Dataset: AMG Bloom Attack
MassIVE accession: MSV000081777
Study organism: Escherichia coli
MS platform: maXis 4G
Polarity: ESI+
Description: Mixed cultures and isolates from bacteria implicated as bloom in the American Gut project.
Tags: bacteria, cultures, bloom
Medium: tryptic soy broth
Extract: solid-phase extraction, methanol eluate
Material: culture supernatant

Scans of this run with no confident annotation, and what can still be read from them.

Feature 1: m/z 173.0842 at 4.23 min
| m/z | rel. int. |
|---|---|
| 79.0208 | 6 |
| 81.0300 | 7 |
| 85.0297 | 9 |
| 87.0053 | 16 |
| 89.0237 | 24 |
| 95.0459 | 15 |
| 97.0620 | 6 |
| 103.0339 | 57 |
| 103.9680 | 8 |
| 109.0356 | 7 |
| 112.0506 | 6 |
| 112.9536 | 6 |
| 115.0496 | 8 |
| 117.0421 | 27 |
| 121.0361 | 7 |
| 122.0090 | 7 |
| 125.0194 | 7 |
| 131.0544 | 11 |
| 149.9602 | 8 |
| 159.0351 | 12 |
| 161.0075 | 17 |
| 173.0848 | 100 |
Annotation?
No annotation.

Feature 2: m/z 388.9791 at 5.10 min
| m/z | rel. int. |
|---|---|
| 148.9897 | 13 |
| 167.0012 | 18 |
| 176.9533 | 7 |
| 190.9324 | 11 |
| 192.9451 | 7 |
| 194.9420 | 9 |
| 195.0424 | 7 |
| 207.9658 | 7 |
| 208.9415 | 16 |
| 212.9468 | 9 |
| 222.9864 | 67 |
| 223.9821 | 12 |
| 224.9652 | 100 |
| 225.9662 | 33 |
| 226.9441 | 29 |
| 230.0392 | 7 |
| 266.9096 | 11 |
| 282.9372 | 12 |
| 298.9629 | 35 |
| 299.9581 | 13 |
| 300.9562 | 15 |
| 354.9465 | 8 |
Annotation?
Likely inorganic or metal-containing ion. Estimated probability 0.80.

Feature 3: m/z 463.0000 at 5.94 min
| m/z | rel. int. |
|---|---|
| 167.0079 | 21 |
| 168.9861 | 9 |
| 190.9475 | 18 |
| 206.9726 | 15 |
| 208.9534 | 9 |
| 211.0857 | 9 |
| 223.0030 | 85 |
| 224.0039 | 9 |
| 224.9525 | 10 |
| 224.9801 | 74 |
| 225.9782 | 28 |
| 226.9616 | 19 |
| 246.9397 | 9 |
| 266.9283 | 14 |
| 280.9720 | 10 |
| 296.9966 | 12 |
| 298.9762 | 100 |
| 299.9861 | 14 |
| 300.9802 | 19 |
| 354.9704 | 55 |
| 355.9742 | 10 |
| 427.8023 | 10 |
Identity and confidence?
Likely inorganic or metal-containing ion. Estimated probability 0.80.

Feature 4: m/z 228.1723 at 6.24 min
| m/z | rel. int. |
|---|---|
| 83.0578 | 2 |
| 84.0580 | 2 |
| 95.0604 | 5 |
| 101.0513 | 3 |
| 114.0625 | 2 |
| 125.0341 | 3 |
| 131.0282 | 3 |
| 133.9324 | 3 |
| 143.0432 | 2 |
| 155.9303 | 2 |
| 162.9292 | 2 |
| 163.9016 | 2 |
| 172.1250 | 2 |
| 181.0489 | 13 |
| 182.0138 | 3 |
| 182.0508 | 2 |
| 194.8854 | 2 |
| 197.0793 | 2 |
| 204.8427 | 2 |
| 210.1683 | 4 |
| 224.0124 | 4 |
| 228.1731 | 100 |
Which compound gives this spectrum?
By mass alone: 95.0604 C5H7N2+.

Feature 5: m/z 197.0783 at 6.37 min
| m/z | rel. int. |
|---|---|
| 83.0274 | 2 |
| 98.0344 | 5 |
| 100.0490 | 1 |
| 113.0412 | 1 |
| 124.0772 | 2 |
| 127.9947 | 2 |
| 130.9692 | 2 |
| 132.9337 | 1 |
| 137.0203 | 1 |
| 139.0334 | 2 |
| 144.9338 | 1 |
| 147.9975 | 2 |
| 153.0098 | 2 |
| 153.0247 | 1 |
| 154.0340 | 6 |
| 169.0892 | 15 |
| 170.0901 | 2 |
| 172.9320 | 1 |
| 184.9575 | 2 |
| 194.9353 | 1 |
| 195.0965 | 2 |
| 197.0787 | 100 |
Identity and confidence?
By mass alone: 100.0490 C3H6N3O+.

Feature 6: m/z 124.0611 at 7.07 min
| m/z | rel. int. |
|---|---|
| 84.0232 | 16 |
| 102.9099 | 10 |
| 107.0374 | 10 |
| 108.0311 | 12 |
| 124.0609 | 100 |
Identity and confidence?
Tentative composition C3H10NO4+. A better scan would help confirm this.

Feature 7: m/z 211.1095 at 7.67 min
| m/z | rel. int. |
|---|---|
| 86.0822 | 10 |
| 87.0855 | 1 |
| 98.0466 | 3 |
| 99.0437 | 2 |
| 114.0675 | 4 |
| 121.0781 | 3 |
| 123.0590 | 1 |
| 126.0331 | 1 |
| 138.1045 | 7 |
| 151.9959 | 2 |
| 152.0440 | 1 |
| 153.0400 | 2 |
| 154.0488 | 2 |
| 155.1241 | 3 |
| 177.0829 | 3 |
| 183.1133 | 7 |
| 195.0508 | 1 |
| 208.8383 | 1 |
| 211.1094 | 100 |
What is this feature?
Neutral losses: CO to 183.1133. Candidate ion formulas, none certain: C10H15N2O3+, score 0.15.

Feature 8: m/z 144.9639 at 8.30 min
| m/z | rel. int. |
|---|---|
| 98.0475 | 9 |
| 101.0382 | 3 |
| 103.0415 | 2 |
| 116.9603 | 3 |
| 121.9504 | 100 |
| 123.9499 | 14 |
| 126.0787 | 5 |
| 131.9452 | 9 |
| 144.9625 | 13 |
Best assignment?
Likely inorganic or metal-containing ion. Estimated probability 0.80.

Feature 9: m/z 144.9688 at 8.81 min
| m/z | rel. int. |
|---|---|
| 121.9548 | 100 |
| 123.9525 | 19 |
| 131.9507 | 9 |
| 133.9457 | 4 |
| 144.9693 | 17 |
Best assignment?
Likely inorganic or metal-containing ion. Estimated probability 0.80.

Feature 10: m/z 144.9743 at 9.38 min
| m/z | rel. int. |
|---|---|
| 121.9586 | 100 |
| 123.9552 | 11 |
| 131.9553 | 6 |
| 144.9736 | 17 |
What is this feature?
Likely inorganic or metal-containing ion. Estimated probability 0.80.

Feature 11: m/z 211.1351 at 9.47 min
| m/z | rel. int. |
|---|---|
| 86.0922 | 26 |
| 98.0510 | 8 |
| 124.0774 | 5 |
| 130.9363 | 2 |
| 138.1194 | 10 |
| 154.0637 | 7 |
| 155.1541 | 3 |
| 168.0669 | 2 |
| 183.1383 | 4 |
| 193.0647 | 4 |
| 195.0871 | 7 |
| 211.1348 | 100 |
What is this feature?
Neutral losses: CO to 183.1383.

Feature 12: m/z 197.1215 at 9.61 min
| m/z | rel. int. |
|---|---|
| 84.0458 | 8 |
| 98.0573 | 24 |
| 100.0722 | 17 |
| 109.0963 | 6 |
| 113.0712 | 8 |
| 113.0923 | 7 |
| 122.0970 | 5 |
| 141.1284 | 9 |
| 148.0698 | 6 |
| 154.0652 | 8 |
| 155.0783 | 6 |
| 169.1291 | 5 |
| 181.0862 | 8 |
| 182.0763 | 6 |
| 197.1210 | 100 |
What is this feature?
No annotation.

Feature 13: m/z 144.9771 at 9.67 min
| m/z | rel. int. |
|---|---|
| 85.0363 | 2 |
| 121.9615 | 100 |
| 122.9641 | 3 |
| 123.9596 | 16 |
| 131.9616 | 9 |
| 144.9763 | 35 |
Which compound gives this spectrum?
Likely inorganic or metal-containing ion. Estimated probability 0.80.

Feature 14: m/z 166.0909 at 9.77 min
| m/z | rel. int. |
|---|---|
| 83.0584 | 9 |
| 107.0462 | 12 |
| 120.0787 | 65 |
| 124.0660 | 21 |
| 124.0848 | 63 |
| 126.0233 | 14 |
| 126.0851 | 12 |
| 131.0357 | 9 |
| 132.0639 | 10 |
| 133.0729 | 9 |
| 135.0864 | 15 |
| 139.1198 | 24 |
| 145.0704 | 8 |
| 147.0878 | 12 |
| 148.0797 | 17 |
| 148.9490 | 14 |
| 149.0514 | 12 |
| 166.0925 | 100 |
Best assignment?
Neutral losses: H2O to 148.0797.

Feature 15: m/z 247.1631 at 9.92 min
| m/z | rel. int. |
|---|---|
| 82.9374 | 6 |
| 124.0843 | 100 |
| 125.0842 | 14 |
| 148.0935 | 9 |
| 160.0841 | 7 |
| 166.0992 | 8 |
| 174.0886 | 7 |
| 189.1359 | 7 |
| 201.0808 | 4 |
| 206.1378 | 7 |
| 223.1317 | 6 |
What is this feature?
Tentative composition C11H23N2O4+. A better scan would help confirm this.
